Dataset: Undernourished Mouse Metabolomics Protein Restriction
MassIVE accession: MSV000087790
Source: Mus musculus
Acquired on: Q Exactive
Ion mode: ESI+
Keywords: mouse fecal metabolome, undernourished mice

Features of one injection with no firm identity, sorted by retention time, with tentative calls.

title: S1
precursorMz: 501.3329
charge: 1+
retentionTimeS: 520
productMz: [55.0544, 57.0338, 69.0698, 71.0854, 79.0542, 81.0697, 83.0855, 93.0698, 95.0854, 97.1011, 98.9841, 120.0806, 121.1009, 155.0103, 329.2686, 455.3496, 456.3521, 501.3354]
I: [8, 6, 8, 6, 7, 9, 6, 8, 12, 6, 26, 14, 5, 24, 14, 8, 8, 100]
Fragments with one fitting formula: 121.1009 C9H13+, 120.0806 C8H10N+, 97.1011 C7H13+, 95.0854 C7H11+, 93.0698 C7H9+, 83.0855 C6H11+, 81.0697 C6H9+, 79.0542 C6H7+, 71.0854 C5H11+, 69.0698 C5H9+, 57.0338 C3H5O+, 55.0544 C4H7+. Possible markers: 120.0806 (phenylalanine immonium). Formula: undetermined. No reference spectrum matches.

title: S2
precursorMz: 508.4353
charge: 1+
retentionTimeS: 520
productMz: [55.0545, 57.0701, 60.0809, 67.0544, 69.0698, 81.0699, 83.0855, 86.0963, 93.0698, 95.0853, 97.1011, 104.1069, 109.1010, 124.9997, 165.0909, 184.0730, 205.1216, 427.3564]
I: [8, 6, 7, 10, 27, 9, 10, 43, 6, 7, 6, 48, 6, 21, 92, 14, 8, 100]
ann: ["C4H7+", "C4H9+", null, "C5H7+", "C5H9+", "C6H9+", "C6H11+", null, "C7H9+", "C7H11+", "C7H13+", null, "C8H13+", null, "C10H13O2+", "C9H12O4+•", "C13H17O2+", "C29H47O2+ loss of C2H11NO2"]
Ion formula probably C31H58NO4+. Estimated probability 0.55.

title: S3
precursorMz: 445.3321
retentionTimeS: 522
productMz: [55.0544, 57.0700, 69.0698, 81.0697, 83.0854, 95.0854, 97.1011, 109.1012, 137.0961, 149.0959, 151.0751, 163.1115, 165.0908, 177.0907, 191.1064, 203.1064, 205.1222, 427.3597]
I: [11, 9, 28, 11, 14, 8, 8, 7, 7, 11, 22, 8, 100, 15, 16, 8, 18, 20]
ann: ["C4H7+", "C4H9+", "C5H9+", "C6H9+", "C6H11+", "C7H11+", "C7H13+", "C8H13+", "C9H13O+", "C10H13O+", "C9H11O2+", "C11H15O+", "C10H13O2+", "C11H13O2+", "C12H15O2+", "C13H15O2+", "C13H17O2+", null]
Ion formula probably C28H45O4+. This scan alone may not settle the call. Estimated probability 0.68.

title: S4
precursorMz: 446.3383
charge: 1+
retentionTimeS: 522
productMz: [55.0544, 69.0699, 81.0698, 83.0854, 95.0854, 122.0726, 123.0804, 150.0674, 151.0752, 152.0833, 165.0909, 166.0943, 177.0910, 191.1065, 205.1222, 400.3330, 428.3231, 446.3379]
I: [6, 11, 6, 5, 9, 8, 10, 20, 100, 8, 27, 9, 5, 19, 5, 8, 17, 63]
Fragments with one fitting formula: 123.0804 C8H11O+, 95.0854 C7H11+, 83.0854 C6H11+, 81.0698 C6H9+, 69.0699 C5H9+, 55.0544 C4H7+. Ranked ion formulas (unconfirmed): C26H44N3O3+ 0.35; C24H49NO4P+ 0.17. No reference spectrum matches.

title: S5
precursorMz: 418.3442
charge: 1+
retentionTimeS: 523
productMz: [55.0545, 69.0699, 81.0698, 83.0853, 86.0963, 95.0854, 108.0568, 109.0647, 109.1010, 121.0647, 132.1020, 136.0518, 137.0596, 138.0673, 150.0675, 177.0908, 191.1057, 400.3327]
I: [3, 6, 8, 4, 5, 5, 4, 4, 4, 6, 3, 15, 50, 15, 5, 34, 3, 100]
Losses from the precursor: H2O to 400.3327. Fragments with one fitting formula: 121.0647 C8H9O+, 81.0698 C6H9+, 69.0699 C5H9+. Ranked ion formulas (unconfirmed): C23H49NO3P+ 0.19. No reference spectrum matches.

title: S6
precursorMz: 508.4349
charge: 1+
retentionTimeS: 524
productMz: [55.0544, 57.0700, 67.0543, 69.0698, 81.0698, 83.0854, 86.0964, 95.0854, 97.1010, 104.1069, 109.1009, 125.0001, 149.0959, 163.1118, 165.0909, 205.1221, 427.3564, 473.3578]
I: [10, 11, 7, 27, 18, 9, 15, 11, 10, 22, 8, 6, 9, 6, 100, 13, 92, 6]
ann: ["C4H7+", "C4H9+", "C5H7+", "C5H9+", "C6H9+", "C6H11+", null, "C7H11+", "C7H13+", null, "C8H13+", null, "C10H13O+", "C11H15O+", "C10H13O2+", "C13H17O2+", "C29H47O2+ loss of C2H11NO2", null]
Ion formula probably C31H58NO4+. Estimated probability 0.55.

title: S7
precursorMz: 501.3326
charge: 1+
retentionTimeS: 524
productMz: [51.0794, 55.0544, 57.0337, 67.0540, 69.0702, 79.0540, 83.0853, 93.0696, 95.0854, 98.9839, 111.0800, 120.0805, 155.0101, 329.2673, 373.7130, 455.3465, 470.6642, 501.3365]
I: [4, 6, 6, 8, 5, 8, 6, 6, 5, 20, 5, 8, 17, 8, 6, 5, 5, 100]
Fragments with one fitting formula: 120.0805 C8H10N+, 111.0800 C7H11O+, 95.0854 C7H11+, 93.0696 C7H9+, 83.0853 C6H11+, 79.0540 C6H7+, 69.0702 C5H9+, 67.0540 C5H7+, 57.0337 C3H5O+, 55.0544 C4H7+. Possible markers: 120.0805 (phenylalanine immonium). Formula: undetermined. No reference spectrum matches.

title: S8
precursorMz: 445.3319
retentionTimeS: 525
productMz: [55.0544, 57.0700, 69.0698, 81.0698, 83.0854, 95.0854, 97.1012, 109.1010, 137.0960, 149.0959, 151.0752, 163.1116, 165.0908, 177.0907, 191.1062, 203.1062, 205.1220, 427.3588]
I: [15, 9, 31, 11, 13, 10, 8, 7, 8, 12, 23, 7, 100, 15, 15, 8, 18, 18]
ann: ["C4H7+", "C4H9+", "C5H9+", "C6H9+", "C6H11+", "C7H11+", "C7H13+", "C8H13+", "C9H13O+", "C10H13O+", "C9H11O2+", "C11H15O+", "C10H13O2+", "C11H13O2+", "C12H15O2+", "C13H15O2+", "C13H17O2+", null]
Ion formula probably C28H45O4+. This scan alone may not settle the call. Estimated probability 0.87.

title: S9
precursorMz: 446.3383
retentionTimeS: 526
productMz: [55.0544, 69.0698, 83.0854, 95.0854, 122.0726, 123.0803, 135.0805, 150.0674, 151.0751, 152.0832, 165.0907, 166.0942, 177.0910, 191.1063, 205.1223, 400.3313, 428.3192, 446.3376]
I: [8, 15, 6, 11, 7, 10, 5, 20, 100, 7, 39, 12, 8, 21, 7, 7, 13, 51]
Ranked ion formulas (unconfirmed): C26H44N3O3+ 0.51. Top candidate: [M+H]+ of C26H43N3O3. Assuming C26H44N3O3+: fragment formulas: 400.3313 C25H42N3O+, 205.1223 C13H17O2+, 191.1063 C12H15O2+, 177.0910 C11H13O2+, 165.0907 C10H13O2+, 151.0751 C9H11O2+, 135.0805 C9H11O+, 123.0803 C8H11O+, 95.0854 C7H11+, 83.0854 C6H11+, 69.0698 C5H9+, 55.0544 C4H7+. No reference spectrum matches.

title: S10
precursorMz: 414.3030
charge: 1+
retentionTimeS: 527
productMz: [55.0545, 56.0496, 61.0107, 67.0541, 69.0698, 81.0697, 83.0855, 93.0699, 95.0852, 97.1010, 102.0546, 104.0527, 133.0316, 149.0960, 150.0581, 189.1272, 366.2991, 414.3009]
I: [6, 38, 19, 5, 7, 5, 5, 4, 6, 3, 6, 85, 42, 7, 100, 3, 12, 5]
ann: ["C4H7+", "C3H6N+", "C2H5S+", "C5H7+", "C5H9+", "C6H9+", "C6H11+", null, "C7H11+", null, "C4H8NO2+", "C4H10NS+", "C5H9O2S+", "C10H13O+", "C5H12NO2S+", null, "C22H40NO3+ loss of CH4S", "C23H44NO3S+ precursor"]
Likely the lipid FA 18:1 amide of methionine (C23H43NO3S, [M+H]+). Estimated probability 0.77.

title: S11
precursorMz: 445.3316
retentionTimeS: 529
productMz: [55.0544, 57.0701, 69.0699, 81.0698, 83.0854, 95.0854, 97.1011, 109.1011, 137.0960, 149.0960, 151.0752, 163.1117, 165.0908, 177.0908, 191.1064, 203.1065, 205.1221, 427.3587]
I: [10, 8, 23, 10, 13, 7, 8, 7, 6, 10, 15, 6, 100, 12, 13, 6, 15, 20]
ann: ["C4H7+", "C4H9+", "C5H9+", "C6H9+", "C6H11+", "C7H11+", "C7H13+", "C8H13+", "C9H13O+", "C10H13O+", "C9H11O2+", "C11H15O+", "C10H13O2+", "C11H13O2+", "C12H15O2+", "C13H15O2+", "C13H17O2+", null]
Ion formula probably C28H45O4+. This scan alone may not settle the call. Estimated probability 0.88.

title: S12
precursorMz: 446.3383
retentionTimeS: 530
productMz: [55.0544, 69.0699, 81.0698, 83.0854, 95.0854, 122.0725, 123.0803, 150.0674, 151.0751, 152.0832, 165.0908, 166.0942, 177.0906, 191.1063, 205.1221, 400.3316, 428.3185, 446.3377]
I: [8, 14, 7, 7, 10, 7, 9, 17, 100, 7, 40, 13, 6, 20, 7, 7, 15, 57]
Fragments with one fitting formula: 123.0803 C8H11O+, 95.0854 C7H11+, 83.0854 C6H11+, 81.0698 C6H9+, 69.0699 C5H9+, 55.0544 C4H7+. Ranked ion formulas (unconfirmed): C26H44N3O3+ 0.49; C24H49NO4P+ 0.14. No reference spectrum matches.

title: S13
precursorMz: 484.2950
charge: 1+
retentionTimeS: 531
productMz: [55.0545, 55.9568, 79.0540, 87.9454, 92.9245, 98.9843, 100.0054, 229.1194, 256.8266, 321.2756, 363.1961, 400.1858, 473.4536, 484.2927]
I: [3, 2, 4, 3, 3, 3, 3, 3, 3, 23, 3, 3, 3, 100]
Fragments with one fitting formula: 79.0540 C6H7+, 55.0545 C4H7+. Formula: undetermined. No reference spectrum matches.

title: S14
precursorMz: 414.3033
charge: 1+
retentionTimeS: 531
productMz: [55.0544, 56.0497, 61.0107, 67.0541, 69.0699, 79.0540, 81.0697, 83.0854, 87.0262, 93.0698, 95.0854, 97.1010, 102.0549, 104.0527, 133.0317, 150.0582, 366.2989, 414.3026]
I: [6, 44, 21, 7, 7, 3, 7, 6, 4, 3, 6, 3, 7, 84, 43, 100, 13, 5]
ann: ["C4H7+", "C3H6N+", "C2H5S+", "C5H7+", "C5H9+", null, "C6H9+", "C6H11+", null, null, "C7H11+", null, "C4H8NO2+", "C4H10NS+", "C5H9O2S+", "C5H12NO2S+", "C22H40NO3+ loss of CH4S", "C23H44NO3S+ precursor"]
Likely the lipid FA 18:1 amide of methionine (C23H43NO3S, [M+H]+). Estimated probability 0.77.

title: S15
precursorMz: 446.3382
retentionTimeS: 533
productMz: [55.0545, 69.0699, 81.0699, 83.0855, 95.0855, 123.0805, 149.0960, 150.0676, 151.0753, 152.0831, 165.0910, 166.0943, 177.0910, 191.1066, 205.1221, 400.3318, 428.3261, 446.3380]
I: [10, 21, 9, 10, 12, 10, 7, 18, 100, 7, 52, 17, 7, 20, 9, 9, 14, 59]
Ranked ion formulas (unconfirmed): C26H44N3O3+ 0.80. Top candidate: [M+H]+ of C26H43N3O3. Assuming C26H44N3O3+: peaks explained: 428.3261 C26H42N3O2+, 400.3318 C25H42N3O+, 205.1221 C13H17O2+, 191.1066 C12H15O2+, 177.0910 C11H13O2+, 165.0910 C10H13O2+, 151.0753 C9H11O2+, 149.0960 C10H13O+, 123.0805 C8H11O+, 95.0855 C7H11+, 83.0855 C6H11+, 81.0699 C6H9+, 69.0699 C5H9+, 55.0545 C4H7+. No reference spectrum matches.

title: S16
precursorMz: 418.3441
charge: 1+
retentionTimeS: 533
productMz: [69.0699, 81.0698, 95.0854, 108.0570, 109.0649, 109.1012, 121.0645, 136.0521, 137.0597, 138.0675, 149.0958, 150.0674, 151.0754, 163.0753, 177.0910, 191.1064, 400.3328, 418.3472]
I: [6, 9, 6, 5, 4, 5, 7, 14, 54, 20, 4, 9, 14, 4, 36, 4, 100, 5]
Losses from the precursor: H2O to 400.3328. Fragments with one fitting formula: 151.0754 C9H11O2+, 137.0597 C8H9O2+, 121.0645 C8H9O+, 95.0854 C7H11+, 81.0698 C6H9+, 69.0699 C5H9+. Ranked ion formulas (unconfirmed): C23H49NO3P+ 0.19; C25H44N3O2+ 0.13. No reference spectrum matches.

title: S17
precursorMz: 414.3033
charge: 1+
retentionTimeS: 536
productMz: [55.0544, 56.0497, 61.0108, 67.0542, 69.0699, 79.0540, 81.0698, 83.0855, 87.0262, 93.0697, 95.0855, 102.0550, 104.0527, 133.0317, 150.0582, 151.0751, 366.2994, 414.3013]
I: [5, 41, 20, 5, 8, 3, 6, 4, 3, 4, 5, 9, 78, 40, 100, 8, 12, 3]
ann: ["C4H7+", "C3H6N+", "C2H5S+", "C5H7+", "C5H9+", null, "C6H9+", "C6H11+", null, null, "C7H11+", "C4H8NO2+", "C4H10NS+", "C5H9O2S+", "C5H12NO2S+", "C9H11O2+", "C22H40NO3+ loss of CH4S", "C23H44NO3S+ precursor"]
Likely the lipid FA 18:1 amide of methionine (C23H43NO3S, [M+H]+). Estimated probability 0.77.

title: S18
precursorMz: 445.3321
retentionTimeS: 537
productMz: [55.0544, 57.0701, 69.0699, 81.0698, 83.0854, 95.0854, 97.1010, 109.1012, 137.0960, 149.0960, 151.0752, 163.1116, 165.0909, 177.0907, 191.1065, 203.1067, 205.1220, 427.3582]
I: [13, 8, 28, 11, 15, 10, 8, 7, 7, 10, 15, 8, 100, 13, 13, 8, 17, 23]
ann: ["C4H7+", "C4H9+", "C5H9+", "C6H9+", "C6H11+", "C7H11+", "C7H13+", "C8H13+", "C9H13O+", "C10H13O+", "C9H11O2+", "C11H15O+", "C10H13O2+", "C11H13O2+", "C12H15O2+", "C13H15O2+", "C13H17O2+", null]
Ion formula probably C28H45O4+. This scan alone may not settle the call. Estimated probability 0.89.

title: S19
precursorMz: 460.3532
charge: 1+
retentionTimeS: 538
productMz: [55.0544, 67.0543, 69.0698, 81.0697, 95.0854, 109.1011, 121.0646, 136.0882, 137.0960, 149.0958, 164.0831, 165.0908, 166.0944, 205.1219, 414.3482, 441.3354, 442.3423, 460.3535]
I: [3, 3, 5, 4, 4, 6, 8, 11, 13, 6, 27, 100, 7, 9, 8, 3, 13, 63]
Losses from the precursor: H2O to 442.3423. Ranked ion formulas (unconfirmed): C27H46N3O3+ 0.87; C25H51NO4P+ 0.12. Top candidate: [M+H]+ of C27H45N3O3. Assuming C27H46N3O3+: fragment formulas: 442.3423 C27H44N3O2+, 414.3482 C26H44N3O+, 205.1219 C13H17O2+, 165.0908 C10H13O2+, 149.0958 C10H13O+, 137.0960 C9H13O+, 121.0646 C8H9O+, 109.1011 C8H13+, 81.0697 C6H9+, 69.0698 C5H9+. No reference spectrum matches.

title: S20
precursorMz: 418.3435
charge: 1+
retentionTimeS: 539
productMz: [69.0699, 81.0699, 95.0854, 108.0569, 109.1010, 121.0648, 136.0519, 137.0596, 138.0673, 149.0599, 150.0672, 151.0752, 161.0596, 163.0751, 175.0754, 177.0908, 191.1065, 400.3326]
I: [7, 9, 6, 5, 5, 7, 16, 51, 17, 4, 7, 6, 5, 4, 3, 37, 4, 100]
Losses from the precursor: H2O to 400.3326. Ranked ion formulas (unconfirmed): C25H44N3O2+ 0.73. Top candidate: [M+H]+ of C25H43N3O2. Assuming C25H44N3O2+: peaks explained: 400.3326 C25H42N3O+, 177.0908 C11H13O2+, 163.0751 C10H11O2+, 161.0596 C10H9O2+, 151.0752 C9H11O2+, 137.0596 C8H9O2+, 121.0648 C8H9O+, 109.1010 C8H13+, 95.0854 C7H11+, 81.0699 C6H9+, 69.0699 C5H9+. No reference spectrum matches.

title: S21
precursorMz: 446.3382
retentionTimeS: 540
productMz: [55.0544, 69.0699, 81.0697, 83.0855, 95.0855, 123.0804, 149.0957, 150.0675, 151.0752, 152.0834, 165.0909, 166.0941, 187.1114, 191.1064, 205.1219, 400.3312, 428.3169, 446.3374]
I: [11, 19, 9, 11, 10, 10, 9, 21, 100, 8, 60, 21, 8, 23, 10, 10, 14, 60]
Ranked ion formulas (unconfirmed): C26H44N3O3+ 0.78; C24H49NO4P+ 0.13. Top candidate: [M+H]+ of C26H43N3O3. Assuming C26H44N3O3+: main product ions: 400.3312 C25H42N3O+, 205.1219 C13H17O2+, 191.1064 C12H15O2+, 187.1114 C13H15O+, 165.0909 C10H13O2+, 151.0752 C9H11O2+, 149.0957 C10H13O+, 123.0804 C8H11O+, 95.0855 C7H11+, 83.0855 C6H11+, 81.0697 C6H9+, 69.0699 C5H9+, 55.0544 C4H7+. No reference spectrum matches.

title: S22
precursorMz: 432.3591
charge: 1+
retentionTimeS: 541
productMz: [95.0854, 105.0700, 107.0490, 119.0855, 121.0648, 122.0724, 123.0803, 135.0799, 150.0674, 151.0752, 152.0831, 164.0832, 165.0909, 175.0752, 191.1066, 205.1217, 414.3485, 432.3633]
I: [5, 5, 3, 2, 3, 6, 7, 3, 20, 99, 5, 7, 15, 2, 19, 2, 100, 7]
Losses from the precursor: H2O to 414.3485. Ranked ion formulas (unconfirmed): C26H46N3O2+ 0.84. Top candidate: [M+H]+ of C26H45N3O2. Assuming C26H46N3O2+: peaks explained: 414.3485 C26H44N3O+, 191.1066 C12H15O2+, 165.0909 C10H13O2+, 151.0752 C9H11O2+, 123.0803 C8H11O+, 105.0700 C8H9+, 95.0854 C7H11+. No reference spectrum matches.

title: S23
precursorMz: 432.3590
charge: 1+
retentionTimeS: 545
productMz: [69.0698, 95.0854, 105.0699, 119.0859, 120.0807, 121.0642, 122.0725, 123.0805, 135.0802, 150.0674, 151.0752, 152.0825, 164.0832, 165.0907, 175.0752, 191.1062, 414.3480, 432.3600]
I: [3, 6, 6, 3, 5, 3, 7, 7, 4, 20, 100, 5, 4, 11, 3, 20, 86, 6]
Losses from the precursor: H2O to 414.3480. Ranked ion formulas (unconfirmed): C26H46N3O2+ 0.85. Top candidate: [M+H]+ of C26H45N3O2. Assuming C26H46N3O2+: fragments: 414.3480 C26H44N3O+, 191.1062 C12H15O2+, 165.0907 C10H13O2+, 152.0825 C7H10N3O+, 151.0752 C9H11O2+, 123.0805 C8H11O+, 120.0807 C8H10N+, 105.0699 C8H9+, 95.0854 C7H11+. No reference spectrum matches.

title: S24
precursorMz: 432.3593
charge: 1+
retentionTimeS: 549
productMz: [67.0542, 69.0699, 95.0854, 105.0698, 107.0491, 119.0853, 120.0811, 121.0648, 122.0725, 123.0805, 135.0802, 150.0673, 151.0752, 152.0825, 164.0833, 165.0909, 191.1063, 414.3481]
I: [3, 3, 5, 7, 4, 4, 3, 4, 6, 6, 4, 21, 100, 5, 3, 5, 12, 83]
Losses from the precursor: H2O to 414.3481. Ranked ion formulas (unconfirmed): C26H46N3O2+ 0.68. Top candidate: [M+H]+ of C26H45N3O2. Assuming C26H46N3O2+: main product ions: 414.3481 C26H44N3O+, 191.1063 C12H15O2+, 165.0909 C10H13O2+, 152.0825 C7H10N3O+, 151.0752 C9H11O2+, 123.0805 C8H11O+, 121.0648 C8H9O+, 105.0698 C8H9+, 95.0854 C7H11+. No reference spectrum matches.

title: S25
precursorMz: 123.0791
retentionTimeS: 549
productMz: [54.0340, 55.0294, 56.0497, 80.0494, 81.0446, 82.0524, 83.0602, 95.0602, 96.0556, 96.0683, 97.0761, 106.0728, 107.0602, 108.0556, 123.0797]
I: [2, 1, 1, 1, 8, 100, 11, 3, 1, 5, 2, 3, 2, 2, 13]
Fragments with one fitting formula: 83.0602 C4H7N2+, 81.0446 C4H5N2+. Formula: undetermined. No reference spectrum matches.
